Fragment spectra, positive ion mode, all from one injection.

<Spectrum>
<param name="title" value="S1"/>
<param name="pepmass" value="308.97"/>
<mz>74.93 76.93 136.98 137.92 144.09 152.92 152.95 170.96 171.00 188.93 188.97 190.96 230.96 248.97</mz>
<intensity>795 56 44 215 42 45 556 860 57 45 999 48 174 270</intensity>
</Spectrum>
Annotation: Reads as inorganic or metal-containing ion. Confidence 0.80. RT = 3.4 min

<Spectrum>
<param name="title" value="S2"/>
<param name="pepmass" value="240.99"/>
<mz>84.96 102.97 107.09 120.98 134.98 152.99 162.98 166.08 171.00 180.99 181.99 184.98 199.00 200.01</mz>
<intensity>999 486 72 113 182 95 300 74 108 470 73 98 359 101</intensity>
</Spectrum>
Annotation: Reads as inorganic or metal-containing ion. Confidence 0.80. RT = 3.4 min

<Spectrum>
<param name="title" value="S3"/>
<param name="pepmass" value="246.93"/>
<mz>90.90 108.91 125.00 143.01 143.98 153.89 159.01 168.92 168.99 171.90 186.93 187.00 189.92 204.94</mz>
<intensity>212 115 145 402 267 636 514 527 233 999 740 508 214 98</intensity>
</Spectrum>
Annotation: Reads as inorganic or metal-containing ion. This scan alone may not settle the call. Confidence 0.77. RT = 3.4 min

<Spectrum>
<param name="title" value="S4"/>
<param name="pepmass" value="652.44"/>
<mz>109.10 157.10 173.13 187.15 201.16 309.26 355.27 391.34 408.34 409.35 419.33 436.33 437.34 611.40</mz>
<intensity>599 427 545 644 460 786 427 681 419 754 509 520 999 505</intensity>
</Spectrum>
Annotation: Ion formula probably C36H62NO9+. Confidence 0.86. RT = 3.5 min

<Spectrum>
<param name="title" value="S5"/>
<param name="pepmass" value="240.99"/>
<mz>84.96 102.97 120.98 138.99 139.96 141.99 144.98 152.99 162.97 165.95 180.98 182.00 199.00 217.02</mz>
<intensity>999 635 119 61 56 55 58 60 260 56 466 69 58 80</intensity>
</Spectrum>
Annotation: Reads as inorganic or metal-containing ion. Confidence 0.80. RT = 3.6 min

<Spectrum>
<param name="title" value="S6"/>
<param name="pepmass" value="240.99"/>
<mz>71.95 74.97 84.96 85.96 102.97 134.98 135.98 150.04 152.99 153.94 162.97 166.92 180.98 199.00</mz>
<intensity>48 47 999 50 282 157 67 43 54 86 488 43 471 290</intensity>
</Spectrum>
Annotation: Reads as inorganic or metal-containing ion. Confidence 0.80. RT = 3.6 min

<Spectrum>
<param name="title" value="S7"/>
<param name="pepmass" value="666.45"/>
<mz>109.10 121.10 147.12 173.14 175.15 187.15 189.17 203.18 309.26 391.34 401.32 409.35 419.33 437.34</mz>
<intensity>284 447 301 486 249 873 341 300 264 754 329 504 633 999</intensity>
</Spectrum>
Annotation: Ion formula probably C37H64NO9+. Confidence 0.82. RT = 3.7 min

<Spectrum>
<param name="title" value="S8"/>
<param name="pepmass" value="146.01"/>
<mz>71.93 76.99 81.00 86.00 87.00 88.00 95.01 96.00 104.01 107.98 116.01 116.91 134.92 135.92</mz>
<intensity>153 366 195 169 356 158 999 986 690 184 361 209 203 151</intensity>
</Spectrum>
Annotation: Reads as inorganic or metal-containing ion. This scan alone may not settle the call. Confidence 0.72. RT = 3.8 min

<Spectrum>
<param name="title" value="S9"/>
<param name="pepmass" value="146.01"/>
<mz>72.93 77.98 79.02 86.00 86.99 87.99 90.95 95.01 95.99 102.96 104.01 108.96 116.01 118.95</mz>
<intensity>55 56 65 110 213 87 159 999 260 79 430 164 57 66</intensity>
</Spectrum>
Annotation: Reads as inorganic or metal-containing ion. This scan alone may not settle the call. Confidence 0.68. RT = 3.8 min

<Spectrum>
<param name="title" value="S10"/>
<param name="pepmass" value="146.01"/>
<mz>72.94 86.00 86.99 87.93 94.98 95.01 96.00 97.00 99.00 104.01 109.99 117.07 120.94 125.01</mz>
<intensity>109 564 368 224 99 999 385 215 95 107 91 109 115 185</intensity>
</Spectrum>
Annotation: Reads as inorganic or metal-containing ion. This scan alone may not settle the call. Confidence 0.70. RT = 3.8 min

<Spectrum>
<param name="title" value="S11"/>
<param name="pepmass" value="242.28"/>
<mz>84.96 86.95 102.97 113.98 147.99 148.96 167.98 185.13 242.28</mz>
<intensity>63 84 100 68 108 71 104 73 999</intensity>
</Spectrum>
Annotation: Ion formula probably C16H36N+. RT = 3.8 min

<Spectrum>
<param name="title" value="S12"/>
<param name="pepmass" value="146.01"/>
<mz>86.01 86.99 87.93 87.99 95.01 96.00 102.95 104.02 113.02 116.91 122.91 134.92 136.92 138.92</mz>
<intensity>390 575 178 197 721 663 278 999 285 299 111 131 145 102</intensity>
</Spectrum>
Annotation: Reads as inorganic or metal-containing ion. This scan alone may not settle the call. Confidence 0.51. RT = 4.0 min

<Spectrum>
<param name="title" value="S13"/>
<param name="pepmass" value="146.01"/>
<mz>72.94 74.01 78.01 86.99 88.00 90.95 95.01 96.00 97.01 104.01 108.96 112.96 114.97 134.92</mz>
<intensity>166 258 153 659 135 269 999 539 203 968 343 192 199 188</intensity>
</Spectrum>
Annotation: Reads as inorganic or metal-containing ion. This scan alone may not settle the call. Confidence 0.76. RT = 4.0 min

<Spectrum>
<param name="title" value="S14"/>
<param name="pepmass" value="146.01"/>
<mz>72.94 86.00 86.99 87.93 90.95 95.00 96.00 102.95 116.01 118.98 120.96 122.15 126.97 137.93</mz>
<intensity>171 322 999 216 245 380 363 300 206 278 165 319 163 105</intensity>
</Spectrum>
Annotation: Reads as inorganic or metal-containing ion. This scan alone may not settle the call. Confidence 0.70. RT = 4.1 min

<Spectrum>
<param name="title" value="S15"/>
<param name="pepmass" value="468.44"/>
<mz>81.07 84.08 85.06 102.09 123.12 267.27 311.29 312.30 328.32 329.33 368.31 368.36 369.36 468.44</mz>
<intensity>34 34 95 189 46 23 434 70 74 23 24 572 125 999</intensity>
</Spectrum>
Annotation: Tentatively CCCCCCCCCCCCCCCCCC(=O)OCCN1C(C)(C)CC(O)CC1(C)C or a related isomer (C29H57NO3, [M+H]+). Class: Fatty Acyls. Confidence 0.60. RT = 4.3 min.
Structure candidates for C29H57NO3 [M+H]+, most likely first: CCCCCCCCCCCCCCCCCC(=O)OCCN1C(C)(C)CC(O)CC1(C)C 0.60 | none of these 0.40

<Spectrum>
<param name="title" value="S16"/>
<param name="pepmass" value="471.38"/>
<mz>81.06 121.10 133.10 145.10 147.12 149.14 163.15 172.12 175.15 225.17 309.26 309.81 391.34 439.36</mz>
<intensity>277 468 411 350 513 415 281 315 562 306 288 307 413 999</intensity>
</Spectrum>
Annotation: Ion formula probably C31H51O3+. This scan alone may not settle the call. Confidence 0.84. RT = 5.3 min

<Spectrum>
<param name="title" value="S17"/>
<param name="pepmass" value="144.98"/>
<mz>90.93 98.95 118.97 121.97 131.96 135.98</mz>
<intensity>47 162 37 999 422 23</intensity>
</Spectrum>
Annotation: Probably not a sample metabolite as such: iron adduct ion, FeC3H7NO2+. This scan alone may not settle the call. Confidence 0.81. RT = 5.6 min

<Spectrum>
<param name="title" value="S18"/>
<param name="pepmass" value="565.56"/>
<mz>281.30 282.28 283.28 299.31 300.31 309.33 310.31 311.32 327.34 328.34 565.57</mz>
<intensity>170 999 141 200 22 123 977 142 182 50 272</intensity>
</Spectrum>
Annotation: [M+H]+ of C36H72N2O2; probably N-[2-(hexadecanoylamino)ethyl]octadecanamide, CCCCCCCCCCCCCCCCCC(=O)NCCNC(=O)CCCCCCCCCCCCCCC or a near isomer. Class: Fatty Acyls. Confidence 0.73. RT = 5.6 min.
Structure candidates for C36H72N2O2 [M+H]+, most likely first: N-[2-(hexadecanoylamino)ethyl]octadecanamide, CCCCCCCCCCCCCCCCCC(=O)NCCNC(=O)CCCCCCCCCCCCCCC 0.73 | none of these 0.27

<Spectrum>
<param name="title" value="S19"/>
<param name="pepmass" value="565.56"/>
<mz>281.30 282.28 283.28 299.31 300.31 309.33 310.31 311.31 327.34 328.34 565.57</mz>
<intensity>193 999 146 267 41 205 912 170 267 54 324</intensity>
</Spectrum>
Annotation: [M+H]+ of C36H72N2O2; probably N-[2-(hexadecanoylamino)ethyl]octadecanamide, CCCCCCCCCCCCCCCCCC(=O)NCCNC(=O)CCCCCCCCCCCCCCC or a near isomer. Class: Fatty Acyls. Confidence 0.73. RT = 5.7 min.
Structure candidates for C36H72N2O2 [M+H]+, most likely first: N-[2-(hexadecanoylamino)ethyl]octadecanamide, CCCCCCCCCCCCCCCCCC(=O)NCCNC(=O)CCCCCCCCCCCCCCC 0.73 | none of these 0.27

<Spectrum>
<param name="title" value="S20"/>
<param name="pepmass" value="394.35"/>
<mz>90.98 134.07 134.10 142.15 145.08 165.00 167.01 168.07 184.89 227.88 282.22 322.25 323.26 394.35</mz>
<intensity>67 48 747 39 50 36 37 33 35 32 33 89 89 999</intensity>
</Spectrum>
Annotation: [M+H]+ of C28H43N; best candidate, uncertain: DODPA, CC(C)(C)CC(C)(C)c1ccc(Nc2ccc(C(C)(C)CC(C)(C)C)cc2)cc1. Confidence 0.58. RT = 5.7 min.
Structure candidates for C28H43N [M+H]+, most likely first: DODPA, CC(C)(C)CC(C)(C)c1ccc(Nc2ccc(C(C)(C)CC(C)(C)C)cc2)cc1 0.58 | none of these 0.42

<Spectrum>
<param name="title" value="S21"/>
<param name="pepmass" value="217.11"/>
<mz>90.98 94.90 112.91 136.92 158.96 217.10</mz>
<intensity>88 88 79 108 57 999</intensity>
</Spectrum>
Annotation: Reads as inorganic or metal-containing ion. This scan alone may not settle the call. Confidence 0.77. RT = 5.9 min

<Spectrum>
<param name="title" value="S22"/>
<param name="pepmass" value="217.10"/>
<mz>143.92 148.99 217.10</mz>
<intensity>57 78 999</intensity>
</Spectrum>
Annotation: Reads as inorganic or metal-containing ion. This scan alone may not settle the call. Confidence 0.71. RT = 6.0 min

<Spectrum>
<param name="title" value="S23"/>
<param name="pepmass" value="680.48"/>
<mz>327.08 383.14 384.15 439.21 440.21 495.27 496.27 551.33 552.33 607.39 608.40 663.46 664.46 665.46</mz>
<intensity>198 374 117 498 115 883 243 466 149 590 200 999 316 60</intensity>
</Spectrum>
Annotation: Likely Tris(2,4-di-tert-butylphenyl)phosphate, CC(C)(C)c1ccc(OP(=O)(Oc2ccc(C(C)(C)C)cc2C(C)(C)C)Oc2ccc(C(C)(C)C)cc2C(C)(C)C)c(C(C)(C)C)c1 (C42H63O4P, [M+NH4]+). Class: Organic phosphoric acids and derivatives. Confidence 0.82. RT = 6.9 min.
Structure candidates for C42H63O4P [M+NH4]+, most likely first: Tris(2,4-di-tert-butylphenyl)phosphate, CC(C)(C)c1ccc(OP(=O)(Oc2ccc(C(C)(C)C)cc2C(C)(C)C)Oc2ccc(C(C)(C)C)cc2C(C)(C)C)c(C(C)(C)C)c1 0.82 | none of these 0.18

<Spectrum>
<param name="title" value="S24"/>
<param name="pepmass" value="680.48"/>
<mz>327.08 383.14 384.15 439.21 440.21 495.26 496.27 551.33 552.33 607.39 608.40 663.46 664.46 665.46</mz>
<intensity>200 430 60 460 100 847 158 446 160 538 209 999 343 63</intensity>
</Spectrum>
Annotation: Likely Tris(2,4-di-tert-butylphenyl)phosphate, CC(C)(C)c1ccc(OP(=O)(Oc2ccc(C(C)(C)C)cc2C(C)(C)C)Oc2ccc(C(C)(C)C)cc2C(C)(C)C)c(C(C)(C)C)c1 (C42H63O4P, [M+NH4]+). Class: Organic phosphoric acids and derivatives. Confidence 0.84. RT = 6.9 min.
Structure candidates for C42H63O4P [M+NH4]+, most likely first: Tris(2,4-di-tert-butylphenyl)phosphate, CC(C)(C)c1ccc(OP(=O)(Oc2ccc(C(C)(C)C)cc2C(C)(C)C)Oc2ccc(C(C)(C)C)cc2C(C)(C)C)c(C(C)(C)C)c1 0.84 | none of these 0.16

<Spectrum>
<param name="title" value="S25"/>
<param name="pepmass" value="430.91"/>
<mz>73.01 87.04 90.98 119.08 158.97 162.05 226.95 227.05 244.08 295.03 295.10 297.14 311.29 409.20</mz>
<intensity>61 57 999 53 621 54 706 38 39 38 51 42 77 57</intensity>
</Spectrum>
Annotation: Reads as inorganic or metal-containing ion. Confidence 0.80. RT = 7.0 min

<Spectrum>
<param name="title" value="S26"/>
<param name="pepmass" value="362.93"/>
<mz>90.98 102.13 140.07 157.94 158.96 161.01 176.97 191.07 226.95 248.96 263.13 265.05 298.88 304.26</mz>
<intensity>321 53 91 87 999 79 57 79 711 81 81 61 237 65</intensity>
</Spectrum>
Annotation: Reads as inorganic or metal-containing ion. Confidence 0.80. RT = 7.1 min

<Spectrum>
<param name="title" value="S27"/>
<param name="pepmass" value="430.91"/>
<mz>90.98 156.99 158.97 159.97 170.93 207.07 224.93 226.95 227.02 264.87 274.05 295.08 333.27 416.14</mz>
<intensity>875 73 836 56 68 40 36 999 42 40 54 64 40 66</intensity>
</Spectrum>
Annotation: Reads as inorganic or metal-containing ion. Confidence 0.80. RT = 7.3 min

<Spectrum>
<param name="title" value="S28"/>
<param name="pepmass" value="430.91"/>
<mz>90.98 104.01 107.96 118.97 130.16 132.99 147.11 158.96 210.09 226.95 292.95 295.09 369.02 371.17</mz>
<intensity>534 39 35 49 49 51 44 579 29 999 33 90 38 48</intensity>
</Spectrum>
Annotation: Reads as inorganic or metal-containing ion. Confidence 0.80. RT = 7.3 min

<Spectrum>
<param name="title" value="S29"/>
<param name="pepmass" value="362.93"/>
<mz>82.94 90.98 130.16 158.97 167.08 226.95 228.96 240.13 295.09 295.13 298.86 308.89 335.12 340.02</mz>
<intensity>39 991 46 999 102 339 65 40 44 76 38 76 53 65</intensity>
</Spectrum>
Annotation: Reads as inorganic or metal-containing ion. Confidence 0.80. RT = 7.3 min

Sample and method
Instrument: Maxis II HD Bruker q-TOF
Sample: run type: standard
Dataset: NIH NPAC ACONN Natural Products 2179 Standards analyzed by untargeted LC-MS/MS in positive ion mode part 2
